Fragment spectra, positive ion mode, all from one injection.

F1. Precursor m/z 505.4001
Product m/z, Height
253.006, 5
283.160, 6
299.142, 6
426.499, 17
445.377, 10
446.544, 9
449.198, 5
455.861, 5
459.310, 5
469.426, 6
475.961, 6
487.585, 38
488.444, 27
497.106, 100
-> Best ion formula, uncertain: C30H53N2O4+. A better scan would help confirm this. Much of the strong signal is not assigned to this ion. RT = 23.1 min

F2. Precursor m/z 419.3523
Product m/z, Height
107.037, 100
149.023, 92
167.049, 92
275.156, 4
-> Best ion formula, uncertain: C27H47O3+. A better scan would help confirm this. RT = 23.2 min

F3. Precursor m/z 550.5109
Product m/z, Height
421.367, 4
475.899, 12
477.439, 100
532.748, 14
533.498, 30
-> Best ion formula, uncertain: C35H66NO3+. The selected precursor is its M+2 isotope peak. RT = 23.3 min

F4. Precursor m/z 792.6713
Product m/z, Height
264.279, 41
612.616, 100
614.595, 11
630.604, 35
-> Best ion formula, uncertain: C48H90NO7+. A better scan would help confirm this. RT = 23.3 min

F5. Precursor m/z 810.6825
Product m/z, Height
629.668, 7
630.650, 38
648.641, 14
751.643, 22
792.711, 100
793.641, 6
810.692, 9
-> Best ion formula, uncertain: C48H92NO8+. Much of the strong signal is not assigned to this ion. RT = 23.3 min

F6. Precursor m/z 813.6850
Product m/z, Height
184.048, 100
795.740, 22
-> Best ion formula, uncertain: C47H94N2O6P+. A better scan would help confirm this. RT = 23.3 min

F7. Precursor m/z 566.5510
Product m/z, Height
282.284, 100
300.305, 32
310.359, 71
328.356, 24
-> Best ion formula, uncertain: C36H72NO3+. RT = 23.3 min

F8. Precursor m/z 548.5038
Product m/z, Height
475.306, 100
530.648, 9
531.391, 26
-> Ion formula C35H66NO3+; adduct and structure open. A better scan would help confirm this. Much of the strong signal is not assigned to this ion. RT = 23.4 min

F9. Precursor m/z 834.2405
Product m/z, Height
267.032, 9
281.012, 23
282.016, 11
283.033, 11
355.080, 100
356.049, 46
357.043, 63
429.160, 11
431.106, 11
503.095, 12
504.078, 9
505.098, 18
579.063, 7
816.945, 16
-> Likely siloxane background ion. A better scan would help confirm this. RT = 23.5 min

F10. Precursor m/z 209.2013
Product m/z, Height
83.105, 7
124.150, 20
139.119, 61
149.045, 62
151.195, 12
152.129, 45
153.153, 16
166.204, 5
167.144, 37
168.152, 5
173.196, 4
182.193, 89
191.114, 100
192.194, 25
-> Ion formula C13H25N2+; adduct and structure open. A better scan would help confirm this. Much of the strong signal is not assigned to this ion. RT = 23.5 min

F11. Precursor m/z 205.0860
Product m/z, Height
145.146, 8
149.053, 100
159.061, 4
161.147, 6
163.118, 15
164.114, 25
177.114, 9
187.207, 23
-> Best ion formula, uncertain: C12H13O3+. A better scan would help confirm this. Much of the strong signal is not assigned to this ion. RT = 23.6 min

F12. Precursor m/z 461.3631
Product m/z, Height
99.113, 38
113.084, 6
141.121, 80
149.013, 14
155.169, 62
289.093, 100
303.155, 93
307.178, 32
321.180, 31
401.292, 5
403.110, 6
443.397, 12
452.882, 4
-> Ion formula C29H49O4+; adduct and structure open. A better scan would help confirm this. Much of the strong signal is not assigned to this ion. RT = 23.7 min

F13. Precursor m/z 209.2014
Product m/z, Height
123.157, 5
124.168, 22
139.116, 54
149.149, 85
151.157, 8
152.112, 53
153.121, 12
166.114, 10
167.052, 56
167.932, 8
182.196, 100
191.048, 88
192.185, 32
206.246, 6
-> Ion formula C13H25N2+; adduct and structure open. A better scan would help confirm this. Much of the strong signal is not assigned to this ion. RT = 23.9 min

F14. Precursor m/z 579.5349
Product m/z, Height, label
95.086, 39, C7H11+
97.101, 16, C7H13+
109.101, 29, C8H13+
111.117, 8, C8H15+
123.117, 20, C9H15+
125.133, 3, C9H17+
137.133, 10, C10H17+
151.149, 4, C11H19+
165.164, 3, C12H21+
221.227, 3, C16H29+
239.238, 15, C16H31O+
249.259, 3, C18H33+
267.269, 9, C18H35O+
579.537, 100, C37H71O4+ precursor
-> Best ion formula, uncertain: C37H71O4+. RT = 24.0 min

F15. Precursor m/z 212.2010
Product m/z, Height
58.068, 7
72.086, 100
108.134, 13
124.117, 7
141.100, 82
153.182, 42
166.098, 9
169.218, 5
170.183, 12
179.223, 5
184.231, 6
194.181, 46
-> Best ion formula, uncertain: C13H26NO+. A better scan would help confirm this. Much of the strong signal is not assigned to this ion. RT = 24.0 min

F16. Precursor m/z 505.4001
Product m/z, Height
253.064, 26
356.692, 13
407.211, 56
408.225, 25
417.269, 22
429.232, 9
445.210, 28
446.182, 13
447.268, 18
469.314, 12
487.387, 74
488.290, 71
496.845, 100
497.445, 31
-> Best ion formula, uncertain: C30H53N2O4+. A better scan would help confirm this. RT = 24.1 min

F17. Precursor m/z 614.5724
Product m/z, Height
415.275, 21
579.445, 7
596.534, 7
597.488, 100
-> Best ion formula, uncertain: C37H76NO5+. RT = 24.1 min

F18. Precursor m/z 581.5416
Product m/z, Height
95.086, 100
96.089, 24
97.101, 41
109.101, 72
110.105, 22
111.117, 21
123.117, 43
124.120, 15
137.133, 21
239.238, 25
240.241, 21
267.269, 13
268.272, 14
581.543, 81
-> By mass alone: 137.133 C10H17+, 123.117 C9H15+, 111.117 C8H15+, 109.101 C8H13+, 97.101 C7H13+, 95.086 C7H11+. Candidate ion formulas, none certain: C39H69N2O+ 0.15. RT = 24.1 min

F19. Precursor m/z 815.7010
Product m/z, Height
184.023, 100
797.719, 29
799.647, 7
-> Best ion formula, uncertain: C47H96N2O6P+. RT = 24.2 min

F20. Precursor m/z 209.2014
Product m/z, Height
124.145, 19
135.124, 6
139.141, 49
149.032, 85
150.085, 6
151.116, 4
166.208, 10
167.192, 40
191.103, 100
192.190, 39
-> Best ion formula, uncertain: C13H25N2+. A better scan would help confirm this. RT = 24.4 min

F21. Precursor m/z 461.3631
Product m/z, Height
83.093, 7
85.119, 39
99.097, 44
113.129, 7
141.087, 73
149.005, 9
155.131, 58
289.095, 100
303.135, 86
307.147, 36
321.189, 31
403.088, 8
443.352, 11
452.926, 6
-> Ion formula C29H49O4+; adduct and structure open. A better scan would help confirm this. Much of the strong signal is not assigned to this ion. RT = 24.4 min

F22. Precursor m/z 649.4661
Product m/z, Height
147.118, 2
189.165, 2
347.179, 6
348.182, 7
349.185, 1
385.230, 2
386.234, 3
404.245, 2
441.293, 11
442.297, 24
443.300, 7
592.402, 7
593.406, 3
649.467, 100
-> Ion formula C42H64O3P+; adduct and structure open. The selected precursor is its M+2 isotope peak. RT = 24.5 min

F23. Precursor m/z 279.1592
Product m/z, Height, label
149.024, 100, C8H5O3+
-> Ion C16H23O4+, likely [M+H]+ of C16H22O4; structure open. Likely class: Benzene and substituted derivatives. A better scan would help confirm this. RT = 24.8 min.
Possible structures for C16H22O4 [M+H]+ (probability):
Diisobutyl phthalate, CC(C)COC(=O)c1ccccc1C(=O)OCC(C)C: 0.30
Dibutyl phthalate, CCCCOC(=O)c1ccccc1C(=O)OCCCC: 0.06
Octyl hydrogen phthalate, CCCCCCCCOC(=O)c1ccccc1C(=O)O: 0.06
not listed: 0.58

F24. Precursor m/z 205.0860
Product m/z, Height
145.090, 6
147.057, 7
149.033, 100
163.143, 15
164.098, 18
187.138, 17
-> Best ion formula, uncertain: C12H13O3+. A better scan would help confirm this. Much of the strong signal is not assigned to this ion. RT = 24.9 min

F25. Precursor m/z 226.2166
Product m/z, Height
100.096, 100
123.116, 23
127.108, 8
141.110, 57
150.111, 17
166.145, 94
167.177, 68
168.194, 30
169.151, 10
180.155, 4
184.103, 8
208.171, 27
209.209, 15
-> Best ion formula, uncertain: C14H28NO+. A better scan would help confirm this. Much of the strong signal is not assigned to this ion. RT = 24.9 min

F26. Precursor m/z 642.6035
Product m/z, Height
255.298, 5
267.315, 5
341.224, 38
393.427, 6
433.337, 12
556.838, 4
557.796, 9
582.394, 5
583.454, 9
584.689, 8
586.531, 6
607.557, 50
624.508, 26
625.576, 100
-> Ion C39H80NO5+, likely [M+NH4]+ of C39H76O5; structure open. RT = 24.9 min

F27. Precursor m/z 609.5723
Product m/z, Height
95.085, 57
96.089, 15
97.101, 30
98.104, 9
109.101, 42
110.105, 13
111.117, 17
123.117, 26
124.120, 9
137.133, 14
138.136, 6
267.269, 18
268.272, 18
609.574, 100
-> Best ion formula, uncertain: C39H75O4+. The selected precursor is its M+2 isotope peak. RT = 24.9 min

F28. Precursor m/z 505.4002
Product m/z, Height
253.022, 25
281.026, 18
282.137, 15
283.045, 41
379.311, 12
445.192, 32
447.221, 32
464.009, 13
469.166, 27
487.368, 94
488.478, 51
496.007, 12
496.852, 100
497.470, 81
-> Best ion formula, uncertain: C30H53N2O4+. A better scan would help confirm this. RT = 25.0 min

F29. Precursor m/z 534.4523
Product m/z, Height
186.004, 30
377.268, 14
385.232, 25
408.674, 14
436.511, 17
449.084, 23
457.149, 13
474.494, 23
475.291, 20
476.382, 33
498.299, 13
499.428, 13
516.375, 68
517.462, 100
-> Best ion formula, uncertain: C33H60NO4+. A better scan would help confirm this. RT = 25.3 min

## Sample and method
Organism or sample type: Homo sapiens
Mass spectrometer: LTQ Velos ETD
Run details: material: cerebrospinal fluid; clinical group: reference population (no known metabolic disease); method: lipidomics LC-MS/MS positive mode
Dataset: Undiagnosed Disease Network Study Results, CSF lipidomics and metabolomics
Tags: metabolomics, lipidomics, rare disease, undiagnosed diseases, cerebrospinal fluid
